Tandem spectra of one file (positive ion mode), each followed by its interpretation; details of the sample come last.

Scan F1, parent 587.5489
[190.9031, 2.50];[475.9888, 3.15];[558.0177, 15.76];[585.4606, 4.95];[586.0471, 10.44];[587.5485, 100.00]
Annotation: Ion formula C36H72N2NaO2+; adduct and structure open. This ion alone may not settle the call. It comes off at 9.8 min.

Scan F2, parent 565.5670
[281.2964, 17.83] C18H37N2+;[282.2804, 100.00] C18H36NO+;[283.2832, 19.52];[299.3066, 22.47] C18H39N2O+;[300.3097, 5.08];[309.3269, 18.49] C20H41N2+;[310.3118, 97.27] C20H40NO+;[311.3155, 22.53];[312.3181, 2.61];[327.3380, 22.35] C20H43N2O+;[328.3425, 5.40];[565.5665, 7.46] C36H73N2O2+ precursor
Annotation: Likely N-[2-(hexadecanoylamino)ethyl]octadecanamide, CCCCCCCCCCCCCCCCCC(=O)NCCNC(=O)CCCCCCCCCCCCCCC or a close isomer (C36H72N2O2, [M+H]+). Likely class: Fatty Acyls. It comes off at 10.0 min.
Ranked candidates for C36H72N2O2 [M+H]+: N-[2-(hexadecanoylamino)ethyl]octadecanamide, CCCCCCCCCCCCCCCCCC(=O)NCCNC(=O)CCCCCCCCCCCCCCC 0.73; none of these 0.27

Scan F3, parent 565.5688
[107.9704, 4.33];[281.2966, 15.72] C18H37N2+;[282.2803, 100.00] C18H36NO+;[283.2578, 4.73];[283.2855, 13.09];[284.2890, 6.12];[299.3067, 24.21] C18H39N2O+;[300.3096, 4.78];[309.3273, 20.46] C20H41N2+;[310.3127, 99.71] C20H40NO+;[311.3124, 33.06];[312.3141, 4.91];[327.3358, 40.45];[328.3394, 5.05];[379.2056, 3.71];[562.4034, 3.80];[563.3776, 4.51];[565.5641, 5.49] C36H73N2O2+ precursor
Annotation: Likely N-[2-(hexadecanoylamino)ethyl]octadecanamide, CCCCCCCCCCCCCCCCCC(=O)NCCNC(=O)CCCCCCCCCCCCCCC or a close isomer (C36H72N2O2, [M+H]+). Likely class: Fatty Acyls. It comes off at 10.4 min.
Ranked candidates for C36H72N2O2 [M+H]+: N-[2-(hexadecanoylamino)ethyl]octadecanamide, CCCCCCCCCCCCCCCCCC(=O)NCCNC(=O)CCCCCCCCCCCCCCC 0.73; none of these 0.27

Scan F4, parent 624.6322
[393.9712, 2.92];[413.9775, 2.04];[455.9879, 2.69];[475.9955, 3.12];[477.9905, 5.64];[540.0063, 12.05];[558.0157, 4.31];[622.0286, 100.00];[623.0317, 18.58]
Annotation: Tentative composition C40H82NO3+. Much of the strong signal is not assigned to this ion. It comes off at 10.6 min.

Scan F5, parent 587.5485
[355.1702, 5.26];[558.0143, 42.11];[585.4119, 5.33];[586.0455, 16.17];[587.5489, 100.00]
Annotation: Ion formula C36H72N2NaO2+; adduct and structure open. This ion alone may not settle the call. It comes off at 10.4 min.

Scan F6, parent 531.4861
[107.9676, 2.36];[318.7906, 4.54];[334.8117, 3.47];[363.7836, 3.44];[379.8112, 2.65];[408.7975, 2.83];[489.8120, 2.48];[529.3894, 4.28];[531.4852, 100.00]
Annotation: Ion formula C32H64N2NaO2+; adduct and structure open. This ion alone may not settle the call. It comes off at 10.7 min.

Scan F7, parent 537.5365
[223.0654, 3.41];[281.2968, 18.44] C18H37N2+;[282.2803, 100.00] C18H36NO+;[283.2870, 17.38];[299.3057, 16.65] C18H39N2O+;[300.3056, 8.50];[309.1032, 8.75];[311.1254, 3.50];[318.7906, 6.87];[319.7975, 5.29];[336.8064, 4.87];[363.1721, 3.37];[363.7890, 13.62];[365.1635, 3.88];[371.1630, 5.29];[381.8030, 8.15];[408.7828, 8.03];[426.8031, 3.63];[453.7875, 4.48];[471.7876, 5.85];[489.8040, 3.84];[537.5302, 3.46]
Annotation: Tentatively N-[2-(hexadecanoylamino)ethyl]hexadecanamide, CCCCCCCCCCCCCCCC(=O)NCCNC(=O)CCCCCCCCCCCCCCC or a related isomer (C34H68N2O2, [M+H]+). Likely class: Fatty Acyls. This scan alone may not settle the call. It comes off at 10.5 min.
Ranked candidates for C34H68N2O2 [M+H]+: N-[2-(hexadecanoylamino)ethyl]hexadecanamide, CCCCCCCCCCCCCCCC(=O)NCCNC(=O)CCCCCCCCCCCCCCC 0.68; none of these 0.32

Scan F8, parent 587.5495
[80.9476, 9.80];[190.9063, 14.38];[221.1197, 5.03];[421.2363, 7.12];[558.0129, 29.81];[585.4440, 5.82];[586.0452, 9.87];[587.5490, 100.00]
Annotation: Likely inorganic or metal-containing ion. This scan alone may not settle the call. It comes off at 11.0 min.

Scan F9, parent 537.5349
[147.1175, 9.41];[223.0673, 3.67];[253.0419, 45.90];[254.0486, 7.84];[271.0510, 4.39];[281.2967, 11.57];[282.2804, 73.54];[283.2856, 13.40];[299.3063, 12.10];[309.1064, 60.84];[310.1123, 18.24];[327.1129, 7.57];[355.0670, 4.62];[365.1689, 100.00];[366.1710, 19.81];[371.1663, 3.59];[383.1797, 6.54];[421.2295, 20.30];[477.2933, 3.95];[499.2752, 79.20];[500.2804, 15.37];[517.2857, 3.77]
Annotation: Ion formula C34H69N2O2+; adduct and structure open. Much of the strong signal is not assigned to this ion. It comes off at 9.8 min.

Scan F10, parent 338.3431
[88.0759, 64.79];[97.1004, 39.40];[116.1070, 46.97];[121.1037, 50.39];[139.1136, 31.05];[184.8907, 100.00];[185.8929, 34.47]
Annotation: Ion C22H44NO+, likely [M+H]+ of C22H43NO; structure open. Much of the strong signal is not assigned to this ion. It comes off at 9.8 min.

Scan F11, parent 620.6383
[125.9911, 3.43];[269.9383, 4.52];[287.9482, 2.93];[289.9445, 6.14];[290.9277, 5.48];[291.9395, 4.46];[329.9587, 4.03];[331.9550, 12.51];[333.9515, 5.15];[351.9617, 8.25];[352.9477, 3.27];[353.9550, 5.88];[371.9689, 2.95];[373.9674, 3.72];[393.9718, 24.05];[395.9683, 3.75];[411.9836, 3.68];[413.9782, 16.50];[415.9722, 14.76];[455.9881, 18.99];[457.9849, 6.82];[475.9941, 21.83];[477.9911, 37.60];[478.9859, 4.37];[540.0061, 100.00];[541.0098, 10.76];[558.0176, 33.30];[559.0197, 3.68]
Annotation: Likely inorganic or metal-containing ion. It comes off at 10.3 min.

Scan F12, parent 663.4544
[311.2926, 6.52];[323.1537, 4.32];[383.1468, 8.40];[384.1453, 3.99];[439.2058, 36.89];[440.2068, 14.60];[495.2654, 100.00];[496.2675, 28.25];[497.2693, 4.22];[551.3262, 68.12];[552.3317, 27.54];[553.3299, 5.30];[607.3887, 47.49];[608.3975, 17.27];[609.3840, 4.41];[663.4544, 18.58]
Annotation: Tentative composition C42H64O4P+. This ion alone may not settle the call. It comes off at 11.3 min.

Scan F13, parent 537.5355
[281.2967, 17.24] C18H37N2+;[282.2802, 100.00] C18H36NO+;[283.2829, 21.12];[299.3064, 21.50] C18H39N2O+;[300.3095, 4.12];[537.5357, 2.83] C34H69N2O2+ precursor
Annotation: Tentatively N-[2-(hexadecanoylamino)ethyl]hexadecanamide, CCCCCCCCCCCCCCCC(=O)NCCNC(=O)CCCCCCCCCCCCCCC or a related isomer (C34H68N2O2, [M+H]+). Likely class: Fatty Acyls. It comes off at 11.5 min.
Ranked candidates for C34H68N2O2 [M+H]+: N-[2-(hexadecanoylamino)ethyl]hexadecanamide, CCCCCCCCCCCCCCCC(=O)NCCNC(=O)CCCCCCCCCCCCCCC 0.68; none of these 0.32

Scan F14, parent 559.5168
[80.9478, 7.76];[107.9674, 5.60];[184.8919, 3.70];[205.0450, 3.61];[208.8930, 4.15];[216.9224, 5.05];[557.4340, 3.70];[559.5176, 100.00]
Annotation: Likely inorganic or metal-containing ion. This scan alone may not settle the call. It comes off at 12.0 min.

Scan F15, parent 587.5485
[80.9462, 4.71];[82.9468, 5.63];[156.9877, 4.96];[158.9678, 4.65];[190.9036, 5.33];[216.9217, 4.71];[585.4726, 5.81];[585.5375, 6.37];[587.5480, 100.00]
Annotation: Likely inorganic or metal-containing ion. This scan alone may not settle the call. It comes off at 11.8 min.

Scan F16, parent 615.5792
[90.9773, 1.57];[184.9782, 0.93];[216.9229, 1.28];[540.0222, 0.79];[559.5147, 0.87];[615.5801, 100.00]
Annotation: Likely inorganic or metal-containing ion. This scan alone may not settle the call. It comes off at 12.0 min.

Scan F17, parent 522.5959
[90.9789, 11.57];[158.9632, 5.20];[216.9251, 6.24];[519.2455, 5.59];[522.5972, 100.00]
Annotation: Tentative composition C36H76N+. It comes off at 11.9 min.

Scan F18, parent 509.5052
[225.2325, 2.86];[226.2166, 12.85] C14H28NO+;[227.2223, 2.47];[253.2636, 16.22] C16H33N2+;[254.2485, 91.02] C16H32NO+;[255.2511, 18.46];[271.2751, 20.13] C16H35N2O+;[272.2774, 3.07];[281.2957, 15.25] C18H37N2+;[282.2802, 100.00] C18H36NO+;[283.2813, 23.22];[284.2905, 3.52];[299.3062, 18.99] C18H39N2O+;[309.3250, 3.23];[310.3117, 18.53] C20H40NO+;[311.3142, 4.35];[507.3245, 3.07];[509.5049, 4.95] C32H65N2O2+ precursor
Annotation: Tentatively N-[2-(tetradecanoylamino)ethyl]hexadecanamide, CCCCCCCCCCCCCCCC(=O)NCCNC(=O)CCCCCCCCCCCCC or a related isomer (C32H64N2O2, [M+H]+). Likely class: Fatty Acyls. It comes off at 10.7 min.
Ranked candidates for C32H64N2O2 [M+H]+: N-[2-(tetradecanoylamino)ethyl]hexadecanamide, CCCCCCCCCCCCCCCC(=O)NCCNC(=O)CCCCCCCCCCCCC 0.50; none of these 0.50

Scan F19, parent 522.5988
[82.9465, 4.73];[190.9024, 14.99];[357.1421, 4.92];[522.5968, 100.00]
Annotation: Ion formula C36H76N+; adduct and structure open. It comes off at 10.0 min.

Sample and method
Organism: Acinonyx jubatus
Instrument: maXis
Method: C18 UHPLC, maXis Q-TOF, positive mode
Treatment: diet transition phase 1
Extract: 50% methanol
Material: feces
Data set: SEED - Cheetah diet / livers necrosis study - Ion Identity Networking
